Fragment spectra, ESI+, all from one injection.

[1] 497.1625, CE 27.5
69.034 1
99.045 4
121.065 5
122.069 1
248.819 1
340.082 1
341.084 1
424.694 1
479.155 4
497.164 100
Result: Tentative composition C21H30NaO12+.

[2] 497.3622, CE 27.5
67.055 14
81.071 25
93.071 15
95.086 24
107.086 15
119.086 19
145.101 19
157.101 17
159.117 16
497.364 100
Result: Fragments with one fitting formula: 159.117 C12H15+, 157.101 C12H13+, 145.101 C11H13+, 119.086 C9H11+, 95.086 C7H11+.

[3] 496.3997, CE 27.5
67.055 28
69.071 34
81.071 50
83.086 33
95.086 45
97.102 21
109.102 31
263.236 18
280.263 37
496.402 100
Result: Candidate ion formulas, none certain: C29H54NO5+ (80% of fragment height). Fragments with one fitting formula: 109.102 C8H13+, 97.102 C7H13+, 95.086 C7H11+, 83.086 C6H11+, 81.071 C6H9+.

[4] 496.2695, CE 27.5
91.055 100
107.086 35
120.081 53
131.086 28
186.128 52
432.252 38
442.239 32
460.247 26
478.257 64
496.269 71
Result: C29H38NO6+; most likely C29H37NO6 as [M+H]+. No structure assigned.

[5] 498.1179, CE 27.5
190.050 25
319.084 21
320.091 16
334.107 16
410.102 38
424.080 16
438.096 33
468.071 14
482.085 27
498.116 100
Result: Tentative composition C28H20NO8+.

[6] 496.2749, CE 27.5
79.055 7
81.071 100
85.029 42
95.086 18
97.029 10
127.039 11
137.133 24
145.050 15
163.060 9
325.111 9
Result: [M+NH4]+ of C22H38O11; a weak lead is Jasminoside N, CC(C)=CCCC(C)=CCOC1OC(COC2OC(CO)C(O)C(O)C2O)C(O)C(O)C1O or something close to it. Class: Prenol lipids.
Possible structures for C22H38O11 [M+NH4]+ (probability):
  Jasminoside N, CC(C)=CCCC(C)=CCOC1OC(COC2OC(CO)C(O)C(O)C2O)C(O)C(O)C1O 12%
  C=CC(C)(CCC=C(C)C)OC1OC(CO)C(OC2OC(CO)C(O)C(O)C2O)C(O)C1O 9%
  CC(C)=CCCC(C)=CCOC1OC(CO)C(OC2OC(CO)C(O)C(O)C2O)C(O)C1O 6%
  C=CC(C)(CCC=C(C)C)OC1OC(COC2OC(CO)C(O)C(O)C2O)C(O)C(O)C1O (in silico) 3%
  other 70%

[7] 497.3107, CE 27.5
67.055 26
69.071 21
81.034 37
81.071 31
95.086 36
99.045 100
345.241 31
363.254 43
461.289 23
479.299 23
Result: Tentative composition C27H45O8+.

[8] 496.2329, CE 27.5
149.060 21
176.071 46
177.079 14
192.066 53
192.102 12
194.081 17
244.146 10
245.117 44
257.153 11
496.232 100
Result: Tentative composition C28H34NO7+.

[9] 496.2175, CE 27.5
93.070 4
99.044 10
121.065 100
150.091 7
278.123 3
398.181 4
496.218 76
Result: Tentative composition C24H34NO10+.

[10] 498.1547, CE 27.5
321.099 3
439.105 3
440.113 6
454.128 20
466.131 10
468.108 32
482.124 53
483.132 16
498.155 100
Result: Tentative composition C29H24NO7+.

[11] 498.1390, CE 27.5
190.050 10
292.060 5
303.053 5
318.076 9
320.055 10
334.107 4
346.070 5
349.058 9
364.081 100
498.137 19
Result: Tentative composition C25H24NO10+.

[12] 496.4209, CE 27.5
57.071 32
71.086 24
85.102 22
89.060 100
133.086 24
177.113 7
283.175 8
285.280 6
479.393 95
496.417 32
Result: [M+NH4]+ of C26H54O7; a weak lead is 3,6,9,12,15,18-Hexaoxadotriacontan-1-ol, CCCCCCCCCCCCCCOCCOCCOCCOCCOCCOCCO or something close to it. Class: Organooxygen compounds.
Possible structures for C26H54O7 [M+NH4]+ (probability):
  3,6,9,12,15,18-Hexaoxadotriacontan-1-ol, CCCCCCCCCCCCCCOCCOCCOCCOCCOCCOCCO 57%
  other 43%

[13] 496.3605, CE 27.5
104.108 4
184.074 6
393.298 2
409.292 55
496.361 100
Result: Candidate ion formulas, none certain: C26H51NNaO6+ (60% of fragment height). Fragments with one fitting formula: 104.108 C5H14NO+.

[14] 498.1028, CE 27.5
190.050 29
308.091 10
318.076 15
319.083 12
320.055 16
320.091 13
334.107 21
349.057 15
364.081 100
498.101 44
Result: Candidate ion formulas, none certain: C24H20NO11+ (100% of fragment height).

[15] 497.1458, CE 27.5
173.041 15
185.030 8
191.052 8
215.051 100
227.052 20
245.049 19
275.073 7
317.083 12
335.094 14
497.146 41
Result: Neutral losses: C6H10O5 to 335.094, C6H12O6 to 317.083, C12H20O10 to 173.041.

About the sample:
Species named by the depositors: Coptis chinensis
Instrument: Q Exactive
Dataset: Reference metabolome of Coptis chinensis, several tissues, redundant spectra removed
